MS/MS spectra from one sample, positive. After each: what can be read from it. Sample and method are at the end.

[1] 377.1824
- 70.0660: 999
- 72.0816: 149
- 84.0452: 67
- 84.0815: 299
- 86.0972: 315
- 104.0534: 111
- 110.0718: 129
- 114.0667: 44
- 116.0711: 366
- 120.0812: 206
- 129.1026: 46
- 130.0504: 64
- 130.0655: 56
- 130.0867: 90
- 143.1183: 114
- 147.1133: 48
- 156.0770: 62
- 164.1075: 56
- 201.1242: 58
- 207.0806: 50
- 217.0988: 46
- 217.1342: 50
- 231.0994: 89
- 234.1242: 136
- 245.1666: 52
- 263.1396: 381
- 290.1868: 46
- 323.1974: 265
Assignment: Tentatively Asn-Phe-Pro, NC(=O)CC(N)C(=O)NC(Cc1ccccc1)C(=O)N1CCCC1C(=O)O or a related isomer (C18H24N4O5, [M+H]+). RT = 8.9 min

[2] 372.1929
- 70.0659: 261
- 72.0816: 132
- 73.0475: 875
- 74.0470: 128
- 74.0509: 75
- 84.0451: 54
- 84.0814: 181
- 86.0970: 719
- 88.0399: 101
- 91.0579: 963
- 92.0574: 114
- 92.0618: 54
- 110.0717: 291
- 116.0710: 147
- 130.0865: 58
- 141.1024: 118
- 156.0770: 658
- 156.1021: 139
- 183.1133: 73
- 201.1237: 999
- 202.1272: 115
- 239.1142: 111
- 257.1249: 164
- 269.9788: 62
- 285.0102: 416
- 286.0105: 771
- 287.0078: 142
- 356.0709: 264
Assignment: Likely metal adduct ion. A better scan would help confirm this. RT = 8.6 min

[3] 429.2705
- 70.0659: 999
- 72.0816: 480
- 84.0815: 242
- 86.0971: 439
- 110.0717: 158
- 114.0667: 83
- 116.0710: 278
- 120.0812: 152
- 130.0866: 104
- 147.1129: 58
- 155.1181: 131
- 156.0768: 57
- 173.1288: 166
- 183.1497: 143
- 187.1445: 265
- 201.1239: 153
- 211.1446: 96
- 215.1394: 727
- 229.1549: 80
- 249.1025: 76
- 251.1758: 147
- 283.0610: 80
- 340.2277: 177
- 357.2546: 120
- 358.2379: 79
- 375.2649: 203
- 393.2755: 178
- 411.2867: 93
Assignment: Best ion formula, uncertain: C20H37N4O6+. RT = 9.0 min

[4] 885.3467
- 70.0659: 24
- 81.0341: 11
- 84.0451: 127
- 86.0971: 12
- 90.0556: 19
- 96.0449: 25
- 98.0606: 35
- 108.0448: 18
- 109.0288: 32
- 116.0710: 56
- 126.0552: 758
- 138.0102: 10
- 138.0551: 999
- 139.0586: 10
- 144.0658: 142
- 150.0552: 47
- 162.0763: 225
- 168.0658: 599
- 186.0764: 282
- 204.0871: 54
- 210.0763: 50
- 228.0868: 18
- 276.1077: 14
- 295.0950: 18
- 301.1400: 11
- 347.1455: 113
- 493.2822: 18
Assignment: Fragments with one fitting formula: 144.0658 C6H10NO3+, 116.0710 C5H10NO2+, 84.0451 C4H6NO+. Formula: undetermined. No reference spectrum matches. RT = 9.0 min

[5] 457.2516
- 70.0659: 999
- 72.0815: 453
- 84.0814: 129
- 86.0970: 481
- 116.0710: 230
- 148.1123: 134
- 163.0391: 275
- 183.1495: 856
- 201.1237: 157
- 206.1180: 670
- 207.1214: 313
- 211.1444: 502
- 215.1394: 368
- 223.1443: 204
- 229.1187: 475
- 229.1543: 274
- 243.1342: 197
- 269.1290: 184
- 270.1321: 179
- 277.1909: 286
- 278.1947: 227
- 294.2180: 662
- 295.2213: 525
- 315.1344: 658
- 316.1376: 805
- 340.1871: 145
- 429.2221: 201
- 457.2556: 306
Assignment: Neutral losses: C2H4 to 429.2221. Fragments with one fitting formula: 86.0970 C5H12N+, 72.0815 C4H10N+, 70.0659 C4H8N+. Formula: undetermined. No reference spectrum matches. RT = 9.0 min

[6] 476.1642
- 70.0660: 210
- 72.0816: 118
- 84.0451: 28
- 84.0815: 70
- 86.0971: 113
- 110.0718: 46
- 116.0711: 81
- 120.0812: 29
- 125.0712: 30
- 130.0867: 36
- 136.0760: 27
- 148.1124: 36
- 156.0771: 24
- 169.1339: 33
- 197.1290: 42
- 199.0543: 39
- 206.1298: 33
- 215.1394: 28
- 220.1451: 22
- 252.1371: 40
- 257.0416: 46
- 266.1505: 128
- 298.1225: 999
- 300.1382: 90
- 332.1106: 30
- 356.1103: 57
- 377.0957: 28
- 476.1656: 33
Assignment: Fragments with one fitting formula: 86.0971 C5H12N+, 72.0816 C4H10N+, 70.0660 C4H8N+. Formula: undetermined. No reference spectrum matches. RT = 8.8 min

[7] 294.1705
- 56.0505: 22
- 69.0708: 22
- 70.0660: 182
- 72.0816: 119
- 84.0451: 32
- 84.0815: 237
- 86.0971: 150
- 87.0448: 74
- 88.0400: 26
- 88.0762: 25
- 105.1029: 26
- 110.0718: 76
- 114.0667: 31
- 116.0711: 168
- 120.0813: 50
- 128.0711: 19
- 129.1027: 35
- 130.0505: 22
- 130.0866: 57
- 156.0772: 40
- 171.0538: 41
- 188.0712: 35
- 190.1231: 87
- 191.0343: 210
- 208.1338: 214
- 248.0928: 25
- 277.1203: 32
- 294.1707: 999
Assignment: Best ion formula, uncertain: C16H24NO4+. RT = 8.7 min

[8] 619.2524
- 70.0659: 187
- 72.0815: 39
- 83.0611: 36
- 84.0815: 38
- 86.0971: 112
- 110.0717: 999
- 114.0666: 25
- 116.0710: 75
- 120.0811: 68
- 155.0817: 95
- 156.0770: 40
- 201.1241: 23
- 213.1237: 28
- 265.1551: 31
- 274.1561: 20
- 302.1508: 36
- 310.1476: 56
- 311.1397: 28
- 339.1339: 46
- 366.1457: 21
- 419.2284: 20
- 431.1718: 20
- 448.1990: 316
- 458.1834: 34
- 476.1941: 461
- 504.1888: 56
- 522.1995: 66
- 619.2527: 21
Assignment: Fragments with one fitting formula: 116.0710 C5H10NO2+, 86.0971 C5H12N+, 70.0659 C4H8N+. Formula: undetermined. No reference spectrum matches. RT = 9.2 min

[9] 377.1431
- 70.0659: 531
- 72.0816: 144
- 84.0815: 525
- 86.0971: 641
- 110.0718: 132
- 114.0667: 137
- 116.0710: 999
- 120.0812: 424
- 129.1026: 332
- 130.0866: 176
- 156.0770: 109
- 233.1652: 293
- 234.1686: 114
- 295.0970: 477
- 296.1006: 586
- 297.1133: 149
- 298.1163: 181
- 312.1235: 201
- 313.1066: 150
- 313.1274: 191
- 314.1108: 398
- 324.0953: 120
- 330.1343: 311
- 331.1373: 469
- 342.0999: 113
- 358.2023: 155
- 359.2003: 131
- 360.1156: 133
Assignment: Neutral losses: CH2O2 to 331.1373, CH2O2 + H2O to 313.1274. Ion C19H22NO7+, likely [M+H]+ of C19H21NO7; structure open. Class: Carboxylic acids and derivatives. The selected precursor is its M+1 isotope peak. RT = 9.2 min

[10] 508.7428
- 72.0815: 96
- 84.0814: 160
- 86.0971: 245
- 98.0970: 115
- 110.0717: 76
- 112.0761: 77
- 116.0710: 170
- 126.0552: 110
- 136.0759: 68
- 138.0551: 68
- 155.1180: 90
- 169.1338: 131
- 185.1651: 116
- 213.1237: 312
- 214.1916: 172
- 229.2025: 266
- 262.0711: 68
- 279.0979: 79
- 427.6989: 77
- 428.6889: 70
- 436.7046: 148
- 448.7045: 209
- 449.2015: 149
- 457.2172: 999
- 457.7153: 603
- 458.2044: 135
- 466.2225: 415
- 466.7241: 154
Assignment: Fragments with one fitting formula: 116.0710 C5H10NO2+, 86.0971 C5H12N+, 84.0814 C5H10N+. Formula: undetermined. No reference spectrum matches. RT = 8.5 min

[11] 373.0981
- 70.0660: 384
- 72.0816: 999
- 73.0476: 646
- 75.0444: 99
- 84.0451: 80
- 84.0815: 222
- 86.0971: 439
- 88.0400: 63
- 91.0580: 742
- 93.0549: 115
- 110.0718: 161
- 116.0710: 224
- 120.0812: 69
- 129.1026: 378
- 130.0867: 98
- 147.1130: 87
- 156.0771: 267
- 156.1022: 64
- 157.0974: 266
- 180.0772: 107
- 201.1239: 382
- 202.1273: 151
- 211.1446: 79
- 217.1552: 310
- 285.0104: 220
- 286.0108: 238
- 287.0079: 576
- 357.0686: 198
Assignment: Fragments with one fitting formula: 86.0971 C5H12N+, 72.0816 C4H10N+, 70.0660 C4H8N+. Formula: undetermined. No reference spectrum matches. RT = 8.6 min

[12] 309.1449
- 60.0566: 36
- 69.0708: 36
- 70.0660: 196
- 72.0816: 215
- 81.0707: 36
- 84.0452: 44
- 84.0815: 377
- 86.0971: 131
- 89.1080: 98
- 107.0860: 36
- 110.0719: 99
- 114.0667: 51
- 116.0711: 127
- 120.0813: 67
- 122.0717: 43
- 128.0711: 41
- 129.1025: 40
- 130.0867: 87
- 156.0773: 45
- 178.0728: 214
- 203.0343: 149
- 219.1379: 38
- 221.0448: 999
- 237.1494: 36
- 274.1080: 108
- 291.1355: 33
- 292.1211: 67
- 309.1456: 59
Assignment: Neutral losses: H2O + NH3 to 274.1080. Best ion formula, uncertain: C15H21N2O5+. RT = 8.9 min

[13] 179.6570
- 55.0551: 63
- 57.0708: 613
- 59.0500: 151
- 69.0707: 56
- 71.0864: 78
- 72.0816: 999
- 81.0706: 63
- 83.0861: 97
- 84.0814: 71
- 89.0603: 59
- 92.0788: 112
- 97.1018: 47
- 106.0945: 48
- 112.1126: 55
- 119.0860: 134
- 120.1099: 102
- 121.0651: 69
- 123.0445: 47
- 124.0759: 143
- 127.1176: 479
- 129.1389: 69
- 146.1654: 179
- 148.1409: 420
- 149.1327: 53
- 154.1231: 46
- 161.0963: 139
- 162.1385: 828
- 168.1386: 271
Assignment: Formula: undetermined. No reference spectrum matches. RT = 8.9 min

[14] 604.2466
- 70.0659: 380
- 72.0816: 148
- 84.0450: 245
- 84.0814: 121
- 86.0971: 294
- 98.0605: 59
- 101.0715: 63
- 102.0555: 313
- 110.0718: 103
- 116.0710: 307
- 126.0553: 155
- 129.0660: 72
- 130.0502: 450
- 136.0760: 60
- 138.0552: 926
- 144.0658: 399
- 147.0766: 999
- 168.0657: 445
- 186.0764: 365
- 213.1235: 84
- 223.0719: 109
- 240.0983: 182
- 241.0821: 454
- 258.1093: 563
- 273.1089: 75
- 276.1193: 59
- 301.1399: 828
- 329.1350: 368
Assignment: Fragments with one fitting formula: 147.0766 C5H11N2O3+, 144.0658 C6H10NO3+, 130.0502 C5H8NO3+. Ranked ion formulas (unconfirmed): C24H38N5O13+ (score 0.13, explains 100%). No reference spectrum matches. RT = 8.8 min

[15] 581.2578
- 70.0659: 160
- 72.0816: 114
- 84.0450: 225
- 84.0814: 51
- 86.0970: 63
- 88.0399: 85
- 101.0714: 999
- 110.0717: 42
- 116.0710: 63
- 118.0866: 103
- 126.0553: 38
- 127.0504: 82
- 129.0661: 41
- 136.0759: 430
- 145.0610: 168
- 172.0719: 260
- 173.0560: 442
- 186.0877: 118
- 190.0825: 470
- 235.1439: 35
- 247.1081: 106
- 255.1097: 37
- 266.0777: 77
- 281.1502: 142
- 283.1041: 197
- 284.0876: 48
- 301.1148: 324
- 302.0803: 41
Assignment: Fragments with one fitting formula: 173.0560 C6H9N2O4+, 172.0719 C6H10N3O3+, 101.0714 C4H9N2O+. Formula: undetermined. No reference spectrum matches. RT = 8.6 min

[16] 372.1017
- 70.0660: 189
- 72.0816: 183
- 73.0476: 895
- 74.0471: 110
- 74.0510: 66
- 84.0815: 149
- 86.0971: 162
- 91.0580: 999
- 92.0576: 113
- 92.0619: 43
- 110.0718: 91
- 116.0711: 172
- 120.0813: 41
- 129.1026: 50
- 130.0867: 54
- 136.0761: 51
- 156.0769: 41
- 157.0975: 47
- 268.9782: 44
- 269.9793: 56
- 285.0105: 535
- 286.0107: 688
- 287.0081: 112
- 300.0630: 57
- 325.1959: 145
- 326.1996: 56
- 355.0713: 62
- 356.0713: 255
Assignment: Fragments with one fitting formula: 116.0711 C5H10NO2+, 72.0816 C4H10N+, 70.0660 C4H8N+. Formula: undetermined. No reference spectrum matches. RT = 8.5 min

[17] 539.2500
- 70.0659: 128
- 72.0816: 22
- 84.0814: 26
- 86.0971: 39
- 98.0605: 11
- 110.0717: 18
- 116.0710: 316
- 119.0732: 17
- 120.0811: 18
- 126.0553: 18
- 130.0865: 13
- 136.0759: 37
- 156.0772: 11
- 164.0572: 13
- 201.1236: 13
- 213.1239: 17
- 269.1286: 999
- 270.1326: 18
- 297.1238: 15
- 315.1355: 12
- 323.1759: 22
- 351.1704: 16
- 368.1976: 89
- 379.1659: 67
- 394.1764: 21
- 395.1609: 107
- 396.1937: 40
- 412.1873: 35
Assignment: Ion C28H35N4O7+, likely [M+H]+ of C28H34N4O7; structure open. RT = 9.0 min.
Candidates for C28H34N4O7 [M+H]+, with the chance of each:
  CC(C)C1NC(=O)C(N)Cc2ccc(O)c(c2)Oc2ccc(cc2)CC(C(=O)N2CCCC2C(=O)O)NC1=O (in silico) 0.13
  other 0.87

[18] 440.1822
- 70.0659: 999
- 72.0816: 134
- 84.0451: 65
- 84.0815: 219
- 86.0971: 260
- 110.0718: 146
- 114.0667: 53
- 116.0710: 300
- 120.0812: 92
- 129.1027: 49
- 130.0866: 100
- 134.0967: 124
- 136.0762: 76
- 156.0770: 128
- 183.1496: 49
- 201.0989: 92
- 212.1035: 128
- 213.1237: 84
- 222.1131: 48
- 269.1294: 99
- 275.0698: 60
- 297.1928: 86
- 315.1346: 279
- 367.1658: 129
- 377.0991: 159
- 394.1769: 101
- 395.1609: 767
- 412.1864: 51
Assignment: Neutral losses: CH3NO to 395.1609, CH2O2 to 394.1769. Best ion formula, uncertain: C23H26N3O6+. RT = 8.8 min.
Candidates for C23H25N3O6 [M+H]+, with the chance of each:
  NC1Cc2ccc(O)c(c2)Oc2ccc(cc2)CC(C(=O)O)NC(=O)C2CCCN2C1=O (in silico) 0.09
  NC1Cc2ccc(O)c(c2)Oc2cccc(c2)CC(C(=O)O)NC(=O)C2CCCN2C1=O (in silico) 0.05
  other 0.86

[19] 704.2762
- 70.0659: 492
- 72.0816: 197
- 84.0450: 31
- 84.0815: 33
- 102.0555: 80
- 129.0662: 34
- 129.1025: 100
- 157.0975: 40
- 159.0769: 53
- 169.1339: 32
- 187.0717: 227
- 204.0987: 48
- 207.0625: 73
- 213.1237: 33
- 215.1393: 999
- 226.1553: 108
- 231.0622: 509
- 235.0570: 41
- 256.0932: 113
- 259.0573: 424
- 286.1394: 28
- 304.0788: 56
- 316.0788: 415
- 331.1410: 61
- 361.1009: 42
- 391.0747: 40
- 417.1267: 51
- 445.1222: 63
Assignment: Fragments with one fitting formula: 102.0555 C4H8NO2+, 72.0816 C4H10N+, 70.0659 C4H8N+. Formula: undetermined. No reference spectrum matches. RT = 8.5 min

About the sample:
Organism: Mus musculus
Instrument: Q-Exactive
Study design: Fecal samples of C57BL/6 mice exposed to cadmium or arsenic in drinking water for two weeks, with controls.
Time: 2 weeks exposure
Medium: drinking water
Strain: C57BL/6
Method: nanoLC Q-Exactive positive DDA
Material: feces
Project: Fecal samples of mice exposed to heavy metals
